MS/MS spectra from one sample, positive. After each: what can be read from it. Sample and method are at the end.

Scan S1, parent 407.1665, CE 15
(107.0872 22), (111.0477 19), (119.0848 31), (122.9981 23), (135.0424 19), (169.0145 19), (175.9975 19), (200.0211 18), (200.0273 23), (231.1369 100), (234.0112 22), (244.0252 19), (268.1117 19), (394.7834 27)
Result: Precursor loses C6H8O6 to 231.1369. Eluted at 3.7 min.

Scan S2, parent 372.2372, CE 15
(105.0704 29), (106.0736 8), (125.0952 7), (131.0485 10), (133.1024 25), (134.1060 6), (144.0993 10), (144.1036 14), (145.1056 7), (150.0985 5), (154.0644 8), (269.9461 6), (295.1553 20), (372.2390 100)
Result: Best ion formula, uncertain: C19H34NO6+. Another ion of the same compound would help confirm this. Eluted at 3.8 min.

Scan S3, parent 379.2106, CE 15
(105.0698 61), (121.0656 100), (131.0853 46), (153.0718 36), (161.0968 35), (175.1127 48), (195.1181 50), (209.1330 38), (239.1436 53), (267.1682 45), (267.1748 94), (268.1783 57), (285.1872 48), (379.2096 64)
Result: C21H31O6+; most likely C21H30O6 as [M+H]+. No structure assigned. Estimated probability 0.72. Eluted at 4.0 min.
Peak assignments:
105.0698 C8H9+
121.0656 C8H9O+
131.0853 C10H11+
161.0968 C11H13O+
175.1127 C12H15O+
195.1181 C15H15+
267.1748 C19H23O+
285.1872 C19H25O2+
379.2096 C21H31O6+ precursor

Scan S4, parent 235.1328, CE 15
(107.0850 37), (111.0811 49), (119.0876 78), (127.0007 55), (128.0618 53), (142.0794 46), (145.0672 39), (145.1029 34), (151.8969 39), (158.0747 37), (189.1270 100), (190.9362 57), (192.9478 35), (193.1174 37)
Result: Best ion formula, uncertain: C14H19O3+. Some main peaks are unassigned, so the spectrum may be mixed. The spectrum may be mixed. Eluted at 4.0 min.

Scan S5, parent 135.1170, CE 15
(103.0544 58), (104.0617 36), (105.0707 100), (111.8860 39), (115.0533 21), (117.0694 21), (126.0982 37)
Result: Composition C10H15+; not identified further. Some main peaks are unassigned, so the spectrum may be mixed. Eluted at 4.1 min.

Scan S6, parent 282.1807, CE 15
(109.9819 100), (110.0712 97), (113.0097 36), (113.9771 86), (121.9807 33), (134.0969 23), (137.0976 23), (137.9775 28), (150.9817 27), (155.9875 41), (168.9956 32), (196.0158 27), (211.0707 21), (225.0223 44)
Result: Low-mass fragments fit 137.0976 C9H13O+, 134.0969 C9H12N+. Eluted at 4.1 min.

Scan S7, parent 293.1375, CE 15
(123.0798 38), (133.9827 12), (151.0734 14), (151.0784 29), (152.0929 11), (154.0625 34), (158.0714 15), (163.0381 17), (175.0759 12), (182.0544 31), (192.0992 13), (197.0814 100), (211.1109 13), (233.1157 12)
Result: Best ion formula, uncertain: C16H21O5+. Estimated probability 0.58. Eluted at 4.2 min.
Peak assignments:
123.0798 C8H11O+
163.0381 C9H7O3+
175.0759 C11H11O2+
197.0814 C10H13O4+
211.1109 C15H15O+
233.1157 C14H17O3+

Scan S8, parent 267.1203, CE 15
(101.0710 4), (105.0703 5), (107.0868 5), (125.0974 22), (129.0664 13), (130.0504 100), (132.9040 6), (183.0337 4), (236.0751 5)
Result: Low-mass fragments fit 130.0504 C5H8NO3+, 125.0974 C8H13O+, 105.0703 C8H9+. Eluted at 4.2 min.

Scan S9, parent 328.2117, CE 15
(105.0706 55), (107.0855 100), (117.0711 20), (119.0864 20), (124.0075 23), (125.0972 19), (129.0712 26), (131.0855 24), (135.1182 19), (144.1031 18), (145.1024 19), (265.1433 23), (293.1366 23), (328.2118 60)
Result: Best ion formula, uncertain: C17H30NO5+. Estimated probability 0.59. Eluted at 4.4 min.
Peak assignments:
105.0706 C8H9+
107.0855 C8H11+
117.0711 C9H9+
119.0864 C9H11+
125.0972 C8H13O+
129.0712 C10H9+
131.0855 C10H11+
135.1182 C10H15+
145.1024 C11H13+
265.1433 C15H21O4+
328.2118 C17H30NO5+ precursor

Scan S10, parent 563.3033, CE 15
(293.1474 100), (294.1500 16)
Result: Best ion formula, uncertain: C26H44N4NaO8+. Estimated probability 0.65. Eluted at 4.4 min.

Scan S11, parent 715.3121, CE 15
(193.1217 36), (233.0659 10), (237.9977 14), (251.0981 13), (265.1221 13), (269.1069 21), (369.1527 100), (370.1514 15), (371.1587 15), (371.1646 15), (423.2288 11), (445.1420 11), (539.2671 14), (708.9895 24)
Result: Best ion formula, uncertain: C32H53NNaO13S+. What was isolated is the M+1 isotope of that ion. Estimated probability 0.52. Eluted at 4.4 min.

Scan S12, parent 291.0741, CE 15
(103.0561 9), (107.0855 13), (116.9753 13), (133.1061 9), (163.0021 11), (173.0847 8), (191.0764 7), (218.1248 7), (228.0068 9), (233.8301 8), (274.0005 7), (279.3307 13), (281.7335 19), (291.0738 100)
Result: Composition C15H12N2NaO3+; not identified further. Another ion of the same compound would help confirm this. Eluted at 4.6 min.

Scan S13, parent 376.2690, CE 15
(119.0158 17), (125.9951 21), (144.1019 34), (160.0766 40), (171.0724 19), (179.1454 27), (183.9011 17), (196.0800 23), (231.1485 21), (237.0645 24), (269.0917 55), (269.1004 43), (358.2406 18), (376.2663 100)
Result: No annotation. Eluted at 4.6 min.

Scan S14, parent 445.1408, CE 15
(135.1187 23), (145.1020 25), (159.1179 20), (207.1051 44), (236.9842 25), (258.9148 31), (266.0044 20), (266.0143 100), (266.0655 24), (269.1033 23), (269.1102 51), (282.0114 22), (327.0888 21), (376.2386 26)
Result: Precursor loses C6H8O6 to 269.1102. Low-mass fragments fit 159.1179 C12H15+, 145.1020 C11H13+. Eluted at 4.6 min.

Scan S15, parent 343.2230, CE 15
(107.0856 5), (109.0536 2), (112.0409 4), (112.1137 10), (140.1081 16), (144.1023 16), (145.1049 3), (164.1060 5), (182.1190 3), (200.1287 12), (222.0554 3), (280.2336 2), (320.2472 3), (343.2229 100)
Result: Low-mass fragments fit 140.1081 C8H14NO+, 107.0856 C8H11+. Ranked ion formulas (unconfirmed): C17H31N2O5+ 0.30. Eluted at 4.6 min.

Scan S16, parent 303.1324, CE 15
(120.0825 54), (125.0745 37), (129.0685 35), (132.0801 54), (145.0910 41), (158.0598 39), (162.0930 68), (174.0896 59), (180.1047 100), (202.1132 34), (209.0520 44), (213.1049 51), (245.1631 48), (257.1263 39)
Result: Best ion formula, uncertain: C14H20N2NaO4+. Another ion of the same compound would help confirm this. Some main peaks are unassigned, so the spectrum may be mixed. Eluted at 4.6 min.

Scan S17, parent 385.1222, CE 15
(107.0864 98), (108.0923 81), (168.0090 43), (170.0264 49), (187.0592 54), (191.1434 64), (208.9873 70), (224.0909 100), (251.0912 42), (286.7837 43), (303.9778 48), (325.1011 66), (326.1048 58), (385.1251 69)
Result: Precursor loses C2H4O2 to 325.1011. Low-mass fragments fit 107.0864 C8H11+. Eluted at 4.6 min.

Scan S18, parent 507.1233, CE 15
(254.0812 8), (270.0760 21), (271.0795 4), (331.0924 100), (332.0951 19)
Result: Precursor loses C6H8O6 to 331.0924. Ranked ion formulas (unconfirmed): C22H23N2O12+ 0.25. Eluted at 4.7 min.

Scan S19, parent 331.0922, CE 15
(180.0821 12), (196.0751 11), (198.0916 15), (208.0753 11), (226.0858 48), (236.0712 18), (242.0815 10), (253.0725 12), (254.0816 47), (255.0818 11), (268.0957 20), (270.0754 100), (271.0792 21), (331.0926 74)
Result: [M+H]+ of C16H14N2O6; a weak lead is COC(=O)c1c(C)nc(C)c(C(=O)O)c1-c1ccccc1[N+](=O)[O-] or something close to it. Estimated probability 0.52. Eluted at 4.7 min.
Peak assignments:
180.0821 C13H10N+
196.0751 C13H10NO+
198.0916 C13H12NO+
208.0753 C14H10NO+
226.0858 C14H12NO2+
236.0712 C15H10NO2+
242.0815 C14H12NO3+
253.0725 C12H13O6+
254.0816 C15H12NO3+
270.0754 C15H12NO4+
331.0926 C16H15N2O6+ precursor
Ranked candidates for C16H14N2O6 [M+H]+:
COC(=O)c1c(C)nc(C)c(C(=O)O)c1-c1ccccc1[N+](=O)[O-]: 0.41
other: 0.59

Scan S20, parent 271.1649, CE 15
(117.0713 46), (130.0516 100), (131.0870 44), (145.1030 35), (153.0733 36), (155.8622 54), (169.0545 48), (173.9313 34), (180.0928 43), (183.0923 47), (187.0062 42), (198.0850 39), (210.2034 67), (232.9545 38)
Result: Best ion formula, uncertain: C13H23N2O4+. Another ion of the same compound would help confirm this. Some main peaks are unassigned, so the spectrum may be mixed. Eluted at 4.8 min.

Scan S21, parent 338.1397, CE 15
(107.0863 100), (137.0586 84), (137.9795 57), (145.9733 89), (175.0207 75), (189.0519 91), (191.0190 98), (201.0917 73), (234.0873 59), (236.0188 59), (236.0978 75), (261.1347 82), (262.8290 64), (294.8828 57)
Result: Low-mass fragments fit 107.0863 C8H11+. Eluted at 4.8 min.

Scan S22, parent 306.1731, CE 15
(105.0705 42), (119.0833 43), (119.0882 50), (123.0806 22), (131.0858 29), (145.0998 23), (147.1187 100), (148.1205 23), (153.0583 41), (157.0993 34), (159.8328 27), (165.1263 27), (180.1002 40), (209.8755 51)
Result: Low-mass fragments fit 131.0858 C10H11+, 105.0705 C8H9+. Eluted at 4.9 min.

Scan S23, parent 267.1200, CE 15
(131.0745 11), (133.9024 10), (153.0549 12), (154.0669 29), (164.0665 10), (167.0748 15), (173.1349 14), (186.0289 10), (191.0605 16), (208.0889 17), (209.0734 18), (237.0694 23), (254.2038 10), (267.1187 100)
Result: Not annotated. Eluted at 5.0 min.

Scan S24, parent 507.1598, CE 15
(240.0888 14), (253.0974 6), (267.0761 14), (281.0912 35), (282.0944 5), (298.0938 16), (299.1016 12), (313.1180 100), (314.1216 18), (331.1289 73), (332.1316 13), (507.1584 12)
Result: Precursor loses C6H8O6 to 331.1289. Ranked ion formulas (unconfirmed): C23H27N2O11+ 0.16. Eluted at 5.0 min.

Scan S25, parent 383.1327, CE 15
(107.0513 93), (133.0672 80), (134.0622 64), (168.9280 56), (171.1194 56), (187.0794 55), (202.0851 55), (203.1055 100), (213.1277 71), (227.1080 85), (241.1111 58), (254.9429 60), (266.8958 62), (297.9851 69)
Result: Composition C18H23O9+; not identified further. This scan alone may not settle the call. Some main peaks are unassigned, so the spectrum may be mixed. Eluted at 5.3 min.

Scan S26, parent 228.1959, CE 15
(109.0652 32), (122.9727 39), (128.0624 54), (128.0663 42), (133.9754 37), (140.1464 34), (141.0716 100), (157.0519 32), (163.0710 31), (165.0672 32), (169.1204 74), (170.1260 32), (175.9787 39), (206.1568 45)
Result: Best ion formula, uncertain: C13H26NO2+. Some main peaks are unassigned, so the spectrum may be mixed. Eluted at 5.5 min.

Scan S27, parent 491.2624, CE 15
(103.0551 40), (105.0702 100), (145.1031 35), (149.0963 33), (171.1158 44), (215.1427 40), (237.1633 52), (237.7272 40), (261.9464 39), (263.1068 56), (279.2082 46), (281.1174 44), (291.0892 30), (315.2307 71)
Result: Precursor loses C6H8O6 to 315.2307. Low-mass fragments fit 105.0702 C8H9+, 103.0551 C8H7+. Eluted at 5.5 min.

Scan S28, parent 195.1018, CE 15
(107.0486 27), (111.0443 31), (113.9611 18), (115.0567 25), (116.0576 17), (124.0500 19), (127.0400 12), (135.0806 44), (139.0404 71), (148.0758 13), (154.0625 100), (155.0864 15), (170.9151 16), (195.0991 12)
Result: C11H15O3+; most likely C11H14O3 as [M+H]+. No structure assigned. Estimated probability 0.78. Eluted at 5.6 min.
Peak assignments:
107.0486 C7H7O+
111.0443 C6H7O2+
127.0400 C6H7O3+
135.0806 C9H11O+
139.0404 C7H7O3+
Ranked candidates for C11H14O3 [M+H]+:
Methoxyeugenol, C=CCc1cc(OC)c(O)c(OC)c1: 0.25
2,5-Dimethoxy-4-(2-propenyl)phenol, C=CCc1cc(OC)c(O)cc1OC: 0.11
C=CCc1cc(O)c(OC)c(OC)c1: 0.07
other: 0.57

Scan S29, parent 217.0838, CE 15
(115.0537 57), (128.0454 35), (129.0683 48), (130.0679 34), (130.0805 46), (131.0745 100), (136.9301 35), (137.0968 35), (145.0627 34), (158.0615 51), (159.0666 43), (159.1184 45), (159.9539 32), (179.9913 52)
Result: Composition C11H14NaO3+; not identified further. Another ion of the same compound would help confirm this. Some main peaks are unassigned, so the spectrum may be mixed. Eluted at 5.6 min.

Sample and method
Acquired on: Waters SYNAPT G2-S
